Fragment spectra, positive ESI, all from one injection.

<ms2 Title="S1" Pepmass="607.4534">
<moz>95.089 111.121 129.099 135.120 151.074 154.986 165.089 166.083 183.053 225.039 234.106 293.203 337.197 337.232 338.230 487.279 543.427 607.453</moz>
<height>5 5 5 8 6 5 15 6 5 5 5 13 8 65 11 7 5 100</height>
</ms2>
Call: Best ion formula, uncertain: C34H64NaO7+. Retention 7.6 min.

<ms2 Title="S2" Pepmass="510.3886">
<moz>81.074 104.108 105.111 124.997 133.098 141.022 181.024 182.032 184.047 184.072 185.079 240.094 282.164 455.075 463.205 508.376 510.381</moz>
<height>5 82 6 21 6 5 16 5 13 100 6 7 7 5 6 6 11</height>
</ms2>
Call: Best ion formula, uncertain: C26H57NO6P+. A better scan would help confirm this. Retention 7.7 min.

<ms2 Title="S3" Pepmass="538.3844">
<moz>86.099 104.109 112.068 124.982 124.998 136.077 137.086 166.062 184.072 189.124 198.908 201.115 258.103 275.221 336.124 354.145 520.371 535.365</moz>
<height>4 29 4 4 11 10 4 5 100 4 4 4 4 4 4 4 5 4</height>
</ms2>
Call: Probably LPC 19:0, C27H56NO7P, as [M+H]+. A better scan would help confirm this. Retention 7.8 min.
Assigned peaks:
- 166.062 C5H13NO3P+
- 184.072 C5H15NO4P+
- 275.221 C15H31O4+

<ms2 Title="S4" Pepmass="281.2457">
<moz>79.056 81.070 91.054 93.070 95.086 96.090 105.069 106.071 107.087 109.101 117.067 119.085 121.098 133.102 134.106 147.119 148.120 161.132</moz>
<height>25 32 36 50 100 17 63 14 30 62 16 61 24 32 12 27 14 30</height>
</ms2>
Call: Tentatively the lipid FA 18:2 (C18H32O2, [M+H]+). Retention 8.3 min.
Assigned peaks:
- 81.070 C6H9+
- 91.054 C7H7+ (C11H26O2 lost)
- 93.070 C7H9+ (C11H24O2 lost)
- 95.086 C7H11+ (C11H22O2 lost)
- 105.069 C8H9+ (C10H24O2 lost)
- 109.101 C8H13+ (C10H20O2 lost)
- 119.085 C9H11+ (C9H22O2 lost)
- 133.102 C10H13+ (C8H20O2 lost)

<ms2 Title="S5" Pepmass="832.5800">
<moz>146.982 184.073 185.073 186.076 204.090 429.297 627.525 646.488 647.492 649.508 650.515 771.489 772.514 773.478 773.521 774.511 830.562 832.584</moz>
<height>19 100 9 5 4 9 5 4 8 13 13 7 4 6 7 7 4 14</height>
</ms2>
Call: Best ion formula, uncertain: C46H84NNaO8P+. Retention 8.3 min.
Assigned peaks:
- 146.982 C2H5NaO4P+
- 832.584 precursor

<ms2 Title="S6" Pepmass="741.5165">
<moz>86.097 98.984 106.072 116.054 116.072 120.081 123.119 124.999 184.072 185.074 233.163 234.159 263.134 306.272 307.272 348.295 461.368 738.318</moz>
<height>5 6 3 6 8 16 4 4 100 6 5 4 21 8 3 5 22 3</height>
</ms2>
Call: Best ion formula, uncertain: C40H74N2O8P+. Retention 8.4 min.
Assigned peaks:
- 86.097 C5H12N+
- 98.984 H4O4P+
- 184.072 C5H15NO4P+
- 233.163 C14H21N2O+

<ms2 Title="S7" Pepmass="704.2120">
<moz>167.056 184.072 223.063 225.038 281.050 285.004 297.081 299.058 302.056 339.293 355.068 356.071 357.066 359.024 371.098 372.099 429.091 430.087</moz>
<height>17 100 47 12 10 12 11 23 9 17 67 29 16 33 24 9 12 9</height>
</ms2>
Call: Reads as siloxane background ion. Retention 9.7 min.

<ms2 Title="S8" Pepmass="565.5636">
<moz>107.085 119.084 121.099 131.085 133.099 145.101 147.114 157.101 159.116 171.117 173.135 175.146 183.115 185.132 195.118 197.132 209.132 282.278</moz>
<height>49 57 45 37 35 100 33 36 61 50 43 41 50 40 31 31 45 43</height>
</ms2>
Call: Composition C36H73N2O2+; not identified further. A better scan would help confirm this. Retention 9.7 min.

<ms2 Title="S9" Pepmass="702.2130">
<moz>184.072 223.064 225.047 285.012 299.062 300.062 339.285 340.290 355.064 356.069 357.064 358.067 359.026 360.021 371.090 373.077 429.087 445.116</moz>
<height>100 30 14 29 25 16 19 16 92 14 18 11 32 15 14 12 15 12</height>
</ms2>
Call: Reads as siloxane background ion. Retention 9.8 min.

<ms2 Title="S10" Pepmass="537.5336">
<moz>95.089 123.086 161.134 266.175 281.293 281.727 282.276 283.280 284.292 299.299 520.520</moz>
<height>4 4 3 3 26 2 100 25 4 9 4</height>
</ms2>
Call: Composition C34H69N2O2+; not identified further. A better scan would help confirm this. Some main peaks are unassigned, so the spectrum may be mixed. Retention 10.2 min.

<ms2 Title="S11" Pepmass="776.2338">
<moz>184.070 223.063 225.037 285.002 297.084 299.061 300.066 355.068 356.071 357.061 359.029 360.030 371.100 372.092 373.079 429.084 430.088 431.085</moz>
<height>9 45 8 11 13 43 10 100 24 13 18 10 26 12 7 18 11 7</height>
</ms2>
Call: Reads as siloxane background ion. Retention 10.2 min.

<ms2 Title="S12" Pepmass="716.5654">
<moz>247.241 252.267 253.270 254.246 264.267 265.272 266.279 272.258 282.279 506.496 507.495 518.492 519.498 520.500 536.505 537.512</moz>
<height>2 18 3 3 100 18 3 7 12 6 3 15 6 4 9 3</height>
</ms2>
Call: Probably HexCer 34:1;O3, C40H77NO9, as [M+H]+. Retention 10.4 min.
Assigned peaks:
- 252.267 C17H34N+
- 264.267 C18H34N+
- 272.258 C16H34NO2+
- 282.279 C18H36NO+
- 518.492 C34H64NO2+ (C6H14O7 lost)
- 536.505 C34H66NO3+ (C6H12O6 lost)

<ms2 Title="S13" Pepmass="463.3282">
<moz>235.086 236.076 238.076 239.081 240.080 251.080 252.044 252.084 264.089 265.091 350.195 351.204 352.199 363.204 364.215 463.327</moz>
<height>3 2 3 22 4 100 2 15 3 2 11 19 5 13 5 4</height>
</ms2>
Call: Tentatively 1,4-bis(octylamino)anthracene-9,10-dione, CCCCCCCCNc1ccc(NCCCCCCCC)c2c1C(=O)c1ccccc1C2=O or a related isomer (C30H42N2O2, [M+H]+). Likely class: Anthracenes. Retention 10.7 min.
Assigned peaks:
- 239.081 C14H11N2O2+
- 240.080 C18H10N+
- 251.080 C15H11N2O2+
- 351.204 C22H27N2O2+ (C8H16 lost)
- 363.204 C23H27N2O2+ (C7H16 lost)
- 463.327 precursor
Ranked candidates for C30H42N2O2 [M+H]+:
- 1,4-bis(octylamino)anthracene-9,10-dione, CCCCCCCCNc1ccc(NCCCCCCCC)c2c1C(=O)c1ccccc1C2=O, p=0.26
- 1,4-bis(2-ethylhexylamino)anthracene-9,10-dione, CCCCC(CC)CNc1ccc(NCC(CC)CCCC)c2c1C(=O)c1ccccc1C2=O, p=0.26
- none of these, p=0.48

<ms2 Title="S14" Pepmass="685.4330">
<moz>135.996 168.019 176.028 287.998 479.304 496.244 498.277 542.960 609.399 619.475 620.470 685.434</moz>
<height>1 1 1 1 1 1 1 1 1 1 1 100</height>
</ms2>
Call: Best ion formula, uncertain: C42H63NaO4P+. This ion alone may not settle the call. Retention 11.7 min.

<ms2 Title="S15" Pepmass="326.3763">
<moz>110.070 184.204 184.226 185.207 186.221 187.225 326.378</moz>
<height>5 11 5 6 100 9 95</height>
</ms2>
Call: Tentatively Didecyl-dimethylammonium, CCCCCCCCCC[N+](C)(C)CCCCCCCCCC or a related isomer (C22H48N, [M]+). Retention 13.2 min.
Assigned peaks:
- 184.204 C12H26N+ (C10H22 lost)
- 186.221 C12H28N+ (C10H20 lost)
- 326.378 precursor
Ranked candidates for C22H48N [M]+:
- Didecyl-dimethylammonium, CCCCCCCCCC[N+](C)(C)CCCCCCCCCC, p=0.50
- none of these, p=0.50

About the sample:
Species: Mus musculus
Mass spectrometer: maXis
This injection: health: healthy; background: antibiotic treated (ampicillin, vancomycin, neomycin, metronidazole); treatment: gavage of Tyrosocholic acid; material: caecum; method: C18 reverse phase, ESI positive, maXis Impact HD; extract: methanol-water (7:3)
Dataset: Antibiotic Mice All Tissue
